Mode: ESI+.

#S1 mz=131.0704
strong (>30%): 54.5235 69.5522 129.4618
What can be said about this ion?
Tentative composition C6H11O3+. This scan alone may not settle the call. Much of the strong signal is not assigned to this ion. The spectrum may be mixed. Retention 5.0 min. CE 30.

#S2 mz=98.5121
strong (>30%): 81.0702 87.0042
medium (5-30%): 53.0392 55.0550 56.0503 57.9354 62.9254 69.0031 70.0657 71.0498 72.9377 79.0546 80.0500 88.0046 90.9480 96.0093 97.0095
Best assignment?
Unassigned. Retention 4.9 min. CE 30.

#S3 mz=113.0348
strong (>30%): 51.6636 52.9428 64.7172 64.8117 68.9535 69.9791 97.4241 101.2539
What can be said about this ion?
Tentative composition C4H5N2O2+. Much of the strong signal is not assigned to this ion. The spectrum may be mixed. Retention 4.9 min. CE 30.

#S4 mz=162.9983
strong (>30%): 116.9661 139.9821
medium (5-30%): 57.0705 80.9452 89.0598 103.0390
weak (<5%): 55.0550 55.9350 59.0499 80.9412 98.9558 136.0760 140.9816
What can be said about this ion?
Reads as inorganic or metal-containing ion. This scan alone may not settle the call. Confidence 0.78. The spectrum may be mixed. Retention 4.9 min. CE 30.

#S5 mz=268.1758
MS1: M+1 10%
strong (>30%): 70.0657 73.0286 [C3H5O2+] 87.0444 [C4H7O2+] 101.0598 [C5H9O2+] 117.0546 [C5H9O3+] 132.8847 223.1168 [C9H19O6+]
medium (5-30%): 86.0962 126.0975
Which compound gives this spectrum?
The ion is C11H26NO6+. This scan alone may not settle the call. Confidence 0.97. Retention 4.9 min. CE 30.

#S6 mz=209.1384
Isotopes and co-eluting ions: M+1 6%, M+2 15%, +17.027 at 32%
strong (>30%): 59.0498 [C3H7O+] 89.0597 [C4H9O2+] 103.0754 [C5H11O2+ from *CCOCCOC] 133.0859 [C6H13O3+]
medium (5-30%): 84.0805 167.9770 185.9888 209.1354
Annotation?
Likely COCCOCCOCCOCCO (C9H20O5, [M+H]+). Class: Organooxygen compounds. Confidence 0.82. Retention 5.0 min. CE 30.
Candidates for C9H20O5 [M+H]+, with the chance of each: COCCOCCOCCOCCO 0.82 | not listed 0.18

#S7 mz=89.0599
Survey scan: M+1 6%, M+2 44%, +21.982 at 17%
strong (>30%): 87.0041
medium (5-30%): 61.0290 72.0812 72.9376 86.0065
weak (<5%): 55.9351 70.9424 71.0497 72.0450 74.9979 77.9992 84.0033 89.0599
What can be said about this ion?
The ion is C4H9O2+. Possibly formed in the source. Much of the strong signal is not assigned to this ion. Retention 5.0 min. CE 30.

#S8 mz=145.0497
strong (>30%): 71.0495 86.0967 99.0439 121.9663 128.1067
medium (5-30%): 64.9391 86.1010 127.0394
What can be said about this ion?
Precursor loses CH2O2 to 99.0439, C2H2O3 to 71.0495. By mass alone: 127.0394 C6H7O3+, 99.0439 C5H7O2+, 71.0495 C4H7O+. The spectrum may be mixed. Retention 5.0 min. CE 30.

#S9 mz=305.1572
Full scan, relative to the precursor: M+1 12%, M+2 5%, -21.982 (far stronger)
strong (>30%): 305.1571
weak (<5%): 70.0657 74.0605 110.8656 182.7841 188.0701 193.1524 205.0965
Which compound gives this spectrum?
Tentatively fenoterol, CC(Cc1ccc(O)cc1)NCC(O)c1cc(O)cc(O)c1 (C17H21NO4, [M+H]+). The selected precursor is its M+1 isotope peak. Confidence 0.52. Retention 5.0 min. CE 30.

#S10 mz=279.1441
strong (>30%): 103.0389 [C4H7O3+] 149.0234 [C8H5O3+]
medium (5-30%): 57.0705 [C4H9+] 59.0497 [C3H7O+] 87.0442 [C4H7O2+] 89.0598 [C4H9O2+] 116.0703 133.0857 [C6H13O3+] 136.0755 147.0652 [C6H11O4+] 150.0268 191.0907 [C8H15O5+]
weak (<5%): 70.0656 84.0807 99.0443 103.0754 131.0697 205.7946
Which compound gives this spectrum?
Likely formula C12H22O7 ([M+H]+, ion C12H23O7+). Confidence 0.72. The spectrum may be mixed. Retention 5.0 min. CE 30.
Candidates for C12H22O7 [M+H]+, with the chance of each: 1,4,7,10,13,16-hexaoxacyclooctadecan-2-one, O=C1COCCOCCOCCOCCOCCO1 0.44 | C1=COCCOOCCOCCOCCOCCO1 (in silico) 0.03 | not listed 0.53

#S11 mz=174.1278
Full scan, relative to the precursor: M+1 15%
strong (>30%): 174.1277 [C12H16N+ (precursor)]
medium (5-30%): 118.0652 [C8H8N+] 132.0808 [C9H10N+] 146.0600 159.1042 [C11H13N+•]
weak (<5%): 78.9387 87.0443 88.0215 130.0650 [C9H8N+] 144.0802 [C10H10N+] 145.0890 [C10H11N+•] 151.9390
Which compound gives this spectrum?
Likely 2,2,4-Trimethyl-1,2-dihydroquinoline, CC1=CC(C)(C)Nc2ccccc21 (C12H15N, [M+H]+). Confidence 0.73. Retention 4.9 min. CE 30.
Candidates for C12H15N [M+H]+, with the chance of each: 2,2,4-Trimethyl-1,2-dihydroquinoline, CC1=CC(C)(C)Nc2ccccc21 0.73 | not listed 0.27

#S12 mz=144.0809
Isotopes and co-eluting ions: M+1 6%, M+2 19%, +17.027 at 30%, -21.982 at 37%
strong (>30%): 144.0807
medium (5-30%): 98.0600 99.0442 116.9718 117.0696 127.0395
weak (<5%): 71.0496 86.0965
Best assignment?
Tentative composition C10H10N+. This scan alone may not settle the call. Retention 4.9 min. CE 30.

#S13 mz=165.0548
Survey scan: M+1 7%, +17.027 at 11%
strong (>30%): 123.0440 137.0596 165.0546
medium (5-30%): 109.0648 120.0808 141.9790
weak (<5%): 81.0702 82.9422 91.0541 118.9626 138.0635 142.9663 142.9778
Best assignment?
Precursor loses CO to 137.0596, C2H2O to 123.0440. Candidate ion formulas, none certain: C9H9O3+, score 0.95. If C9H9O3+: assigned ions: 137.0596 C8H9O2+, 123.0440 C7H7O2+, 109.0648 C7H9O+. Retention 4.9 min. CE 30.

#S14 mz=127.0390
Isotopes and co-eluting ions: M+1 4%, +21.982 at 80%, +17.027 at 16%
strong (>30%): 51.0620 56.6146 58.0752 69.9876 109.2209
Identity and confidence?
Tentative composition C6H7O3+. Much of the strong signal is not assigned to this ion. Retention 5.0 min. CE 30.

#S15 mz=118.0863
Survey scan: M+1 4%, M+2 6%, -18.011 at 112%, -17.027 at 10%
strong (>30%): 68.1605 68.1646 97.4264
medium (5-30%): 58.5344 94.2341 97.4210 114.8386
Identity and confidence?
The ion is C5H12NO2+. This scan alone may not settle the call. Much of the strong signal is not assigned to this ion. Retention 5.0 min. CE 30.

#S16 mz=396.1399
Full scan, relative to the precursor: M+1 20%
strong (>30%): 88.0394 [C3H6NO2+] 120.0807 [C8H10N+] 166.0862 [C9H12NO2+] 185.0558 [C7H9N2O4+] 203.0661 [C7H11N2O5+] 231.0612 [C8H11N2O6+]
medium (5-30%): 70.0293 [C3H4NO+] 70.0656 [C4H8N+] 86.0965 [C5H12N+] 143.0449 [C5H7N2O3+] 187.1070 [C8H15N2O3+] 200.0705 [C12H10NO2+] 314.1134 [C16H16N3O4+]
weak (<5%): 50.0574 84.0444 98.0239 100.1116 101.0591 130.0650 136.0750 140.0339 141.0656 159.0765 167.0451 [C7H7N2O3+] 175.0870 211.1450 231.0972 235.1072 [C12H15N2O3+] 246.0762 281.1122 284.1582 297.0872 332.1244 [C16H18N3O5+] 360.1205 378.1315 396.1392 [C17H22N3O8+ (precursor)]
Best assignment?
[M+H]+ of C17H21N3O8; a weak lead is Asp-Asp-Phe, NC(CC(=O)O)C(=O)NC(CC(=O)O)C(=O)NC(Cc1ccccc1)C(=O)O or something close to it. Confidence 0.65. Retention 4.9 min. CE 30.
Candidates for C17H21N3O8 [M+H]+, with the chance of each: Asp-Asp-Phe, NC(CC(=O)O)C(=O)NC(CC(=O)O)C(=O)NC(Cc1ccccc1)C(=O)O 0.65 | not listed 0.35

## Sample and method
Acquired on: Thermo Scientific Q Exactive Plus
